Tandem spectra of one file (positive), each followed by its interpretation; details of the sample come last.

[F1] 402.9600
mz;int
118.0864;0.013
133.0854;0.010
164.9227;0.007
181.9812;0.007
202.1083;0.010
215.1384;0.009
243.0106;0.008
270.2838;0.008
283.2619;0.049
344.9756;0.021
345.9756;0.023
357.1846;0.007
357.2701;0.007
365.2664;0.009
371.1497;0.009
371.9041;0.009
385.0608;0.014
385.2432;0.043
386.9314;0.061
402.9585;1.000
Likely inorganic or metal-containing ion. A better scan would help confirm this. Eluted at 281 s.

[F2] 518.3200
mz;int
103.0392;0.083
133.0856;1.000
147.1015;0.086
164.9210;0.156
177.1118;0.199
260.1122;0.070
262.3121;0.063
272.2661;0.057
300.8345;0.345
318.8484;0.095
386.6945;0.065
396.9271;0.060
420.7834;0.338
Low-mass fragments fit 147.1015 C7H15O3+, 103.0392 C4H7O3+. Formula: undetermined. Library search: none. Eluted at 286 s.

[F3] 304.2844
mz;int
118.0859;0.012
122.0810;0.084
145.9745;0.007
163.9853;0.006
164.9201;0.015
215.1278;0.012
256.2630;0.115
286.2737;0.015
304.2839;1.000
[M+H]+ of C17H37NO3; a weak lead is N,N-bis(2-hydroxyethyl)tridecan-1-amine oxide, CCCCCCCCCCCCC[N+]([O-])(CCO)CCO or something close to it. Eluted at 288 s.
Peaks:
  304.2839 precursor
  286.2737 C17H36NO2+ (loss of H2O)
  256.2630 C16H34NO+ (loss of CH4O2)
  122.0810 C4H12NO3+
  118.0859 C5H12NO2+
Possible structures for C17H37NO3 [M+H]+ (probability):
  39% N,N-bis(2-hydroxyethyl)tridecan-1-amine oxide, CCCCCCCCCCCCC[N+]([O-])(CCO)CCO
  61% something else

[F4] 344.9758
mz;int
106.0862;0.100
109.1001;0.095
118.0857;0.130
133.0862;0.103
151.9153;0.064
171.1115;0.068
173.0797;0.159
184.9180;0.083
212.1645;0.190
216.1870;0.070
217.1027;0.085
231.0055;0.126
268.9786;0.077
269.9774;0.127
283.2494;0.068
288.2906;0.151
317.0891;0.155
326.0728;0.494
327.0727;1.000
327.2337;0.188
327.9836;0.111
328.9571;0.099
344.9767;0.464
Low-mass fragments fit 133.0862 C6H13O3+, 118.0857 C5H12NO2+, 106.0862 C4H12NO2+. Formula: undetermined. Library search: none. Eluted at 300 s.

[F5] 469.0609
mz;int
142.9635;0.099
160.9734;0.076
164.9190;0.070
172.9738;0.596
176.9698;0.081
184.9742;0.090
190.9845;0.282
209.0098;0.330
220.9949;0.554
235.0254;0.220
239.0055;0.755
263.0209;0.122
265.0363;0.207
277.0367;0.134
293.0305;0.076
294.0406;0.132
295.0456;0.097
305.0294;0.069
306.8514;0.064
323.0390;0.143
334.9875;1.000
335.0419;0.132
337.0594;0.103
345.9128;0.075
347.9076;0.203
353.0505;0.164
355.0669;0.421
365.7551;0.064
Likely metal adduct ion. Eluted at 305 s.

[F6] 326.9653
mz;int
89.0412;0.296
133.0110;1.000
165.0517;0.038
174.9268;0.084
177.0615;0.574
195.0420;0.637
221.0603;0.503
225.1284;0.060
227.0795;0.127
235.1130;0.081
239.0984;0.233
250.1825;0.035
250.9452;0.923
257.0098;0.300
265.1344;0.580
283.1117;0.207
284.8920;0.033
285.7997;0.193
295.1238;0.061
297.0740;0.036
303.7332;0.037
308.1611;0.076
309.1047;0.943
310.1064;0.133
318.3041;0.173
Likely inorganic or metal-containing ion. A better scan would help confirm this. Eluted at 308 s.

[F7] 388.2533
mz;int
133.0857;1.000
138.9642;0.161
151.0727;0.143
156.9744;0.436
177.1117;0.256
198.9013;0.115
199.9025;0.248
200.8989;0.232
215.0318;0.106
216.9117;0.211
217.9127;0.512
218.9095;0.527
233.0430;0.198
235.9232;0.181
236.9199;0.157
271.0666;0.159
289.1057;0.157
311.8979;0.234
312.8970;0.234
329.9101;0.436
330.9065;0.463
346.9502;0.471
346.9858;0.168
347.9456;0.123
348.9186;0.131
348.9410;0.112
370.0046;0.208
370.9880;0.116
Composition C16H38NO9+; not identified further. A better scan would help confirm this. Some main peaks are unassigned, so the spectrum may be mixed. Eluted at 308 s.

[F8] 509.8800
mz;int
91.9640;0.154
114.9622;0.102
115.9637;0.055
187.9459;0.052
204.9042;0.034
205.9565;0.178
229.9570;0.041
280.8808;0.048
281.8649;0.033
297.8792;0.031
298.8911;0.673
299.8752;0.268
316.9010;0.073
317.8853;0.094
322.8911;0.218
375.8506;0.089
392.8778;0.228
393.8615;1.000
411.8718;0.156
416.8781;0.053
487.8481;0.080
Likely inorganic or metal-containing ion. Eluted at 312 s.

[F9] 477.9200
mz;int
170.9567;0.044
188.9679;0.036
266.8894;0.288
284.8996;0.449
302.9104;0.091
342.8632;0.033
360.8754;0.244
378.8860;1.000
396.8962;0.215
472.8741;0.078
Likely inorganic or metal-containing ion. Eluted at 313 s.

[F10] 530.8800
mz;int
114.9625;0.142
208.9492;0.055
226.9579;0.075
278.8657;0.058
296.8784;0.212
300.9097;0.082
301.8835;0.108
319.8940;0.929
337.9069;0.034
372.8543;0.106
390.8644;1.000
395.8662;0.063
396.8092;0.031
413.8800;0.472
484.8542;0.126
Likely inorganic or metal-containing ion. Eluted at 314 s.

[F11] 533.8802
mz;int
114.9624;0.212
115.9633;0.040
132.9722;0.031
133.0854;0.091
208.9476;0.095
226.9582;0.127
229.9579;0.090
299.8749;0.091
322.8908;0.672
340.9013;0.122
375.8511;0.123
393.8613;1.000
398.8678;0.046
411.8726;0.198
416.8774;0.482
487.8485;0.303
Likely inorganic or metal-containing ion. Eluted at 315 s.

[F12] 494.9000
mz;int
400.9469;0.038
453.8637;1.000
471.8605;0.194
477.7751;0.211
Likely inorganic or metal-containing ion. Eluted at 317 s.

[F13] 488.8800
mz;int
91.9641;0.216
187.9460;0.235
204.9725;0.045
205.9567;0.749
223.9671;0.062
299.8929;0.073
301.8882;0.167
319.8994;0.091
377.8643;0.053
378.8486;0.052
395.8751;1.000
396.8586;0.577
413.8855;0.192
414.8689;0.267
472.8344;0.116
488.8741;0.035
Likely inorganic or metal-containing ion. Eluted at 317 s.

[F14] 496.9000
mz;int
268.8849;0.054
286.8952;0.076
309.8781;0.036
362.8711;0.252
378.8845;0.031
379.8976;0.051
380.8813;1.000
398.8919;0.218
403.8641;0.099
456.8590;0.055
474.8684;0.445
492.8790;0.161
Likely inorganic or metal-containing ion. Eluted at 320 s.

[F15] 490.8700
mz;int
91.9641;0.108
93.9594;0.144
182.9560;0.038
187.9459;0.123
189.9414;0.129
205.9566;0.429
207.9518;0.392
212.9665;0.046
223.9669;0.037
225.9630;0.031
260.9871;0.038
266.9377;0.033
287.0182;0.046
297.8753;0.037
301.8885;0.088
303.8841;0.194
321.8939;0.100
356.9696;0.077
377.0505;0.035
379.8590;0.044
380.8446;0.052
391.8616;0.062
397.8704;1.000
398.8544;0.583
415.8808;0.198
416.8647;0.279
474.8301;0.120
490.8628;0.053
Likely inorganic or metal-containing ion. Eluted at 322 s.

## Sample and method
Organism or sample type: Homo sapiens
Acquired on: LTQ Orbitrap Velos
Preparation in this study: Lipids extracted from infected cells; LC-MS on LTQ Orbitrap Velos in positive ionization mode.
Run details: material: cells; method: lipidomics, positive ionization, LTQ Orbitrap Velos; treatment: icSARS-CoV delta ORF6 mutant infection; dose: MOI 5; strain: 2B4; time: 48 h post-infection
Study: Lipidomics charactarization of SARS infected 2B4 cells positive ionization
